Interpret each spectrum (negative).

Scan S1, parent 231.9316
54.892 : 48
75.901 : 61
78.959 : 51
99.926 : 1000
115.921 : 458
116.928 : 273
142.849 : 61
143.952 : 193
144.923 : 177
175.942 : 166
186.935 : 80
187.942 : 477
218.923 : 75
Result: Likely inorganic or metal-containing ion. (p = 0.80). Eluted at 717 s. Energy setting: 57.

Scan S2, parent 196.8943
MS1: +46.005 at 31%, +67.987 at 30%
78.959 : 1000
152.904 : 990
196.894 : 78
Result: Likely inorganic or metal-containing ion. A better scan would help confirm this. (p = 0.78). Eluted at 717 s. Energy setting: 57.

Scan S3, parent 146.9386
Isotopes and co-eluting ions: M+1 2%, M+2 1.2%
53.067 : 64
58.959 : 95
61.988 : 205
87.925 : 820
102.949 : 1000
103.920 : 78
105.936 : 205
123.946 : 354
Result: Likely inorganic or metal-containing ion. (p = 0.80). Eluted at 717 s. Energy setting: 57.

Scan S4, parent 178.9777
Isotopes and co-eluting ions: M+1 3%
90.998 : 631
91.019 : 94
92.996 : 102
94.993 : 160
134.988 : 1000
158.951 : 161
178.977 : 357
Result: Likely inorganic or metal-containing ion. A better scan would help confirm this. (p = 0.78). Eluted at 718 s. Energy setting: 57.

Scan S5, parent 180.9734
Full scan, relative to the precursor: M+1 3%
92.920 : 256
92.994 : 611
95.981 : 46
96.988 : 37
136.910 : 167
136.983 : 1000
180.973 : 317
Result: Likely inorganic or metal-containing ion. (p = 0.80). Eluted at 719 s. Energy setting: 57.

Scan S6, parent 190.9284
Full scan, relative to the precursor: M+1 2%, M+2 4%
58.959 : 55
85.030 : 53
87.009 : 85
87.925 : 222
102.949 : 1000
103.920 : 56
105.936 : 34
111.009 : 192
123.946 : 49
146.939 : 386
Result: Likely inorganic or metal-containing ion. (p = 0.80). Eluted at 720 s. Energy setting: 57.

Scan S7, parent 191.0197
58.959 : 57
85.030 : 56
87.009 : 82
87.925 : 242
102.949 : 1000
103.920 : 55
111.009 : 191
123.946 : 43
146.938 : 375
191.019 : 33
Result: The ion is C6H7O7-. Much of the strong signal is not assigned to this ion. The spectrum may be mixed. Eluted at 721 s. Energy setting: 57.

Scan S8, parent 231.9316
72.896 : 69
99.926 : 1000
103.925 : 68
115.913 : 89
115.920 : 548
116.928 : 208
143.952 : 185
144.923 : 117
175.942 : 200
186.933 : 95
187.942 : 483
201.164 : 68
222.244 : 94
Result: Likely inorganic or metal-containing ion. (p = 0.80). Eluted at 721 s. Energy setting: 57.

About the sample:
Source: Homo sapiens
Instrument: Thermo Q Exactive HF hybrid Orbitrap
Strain: A549
Material: A549 cells
Time: 4 days
Treatment: mock infection (DMEM only)
This injection: genotype: Human
Title: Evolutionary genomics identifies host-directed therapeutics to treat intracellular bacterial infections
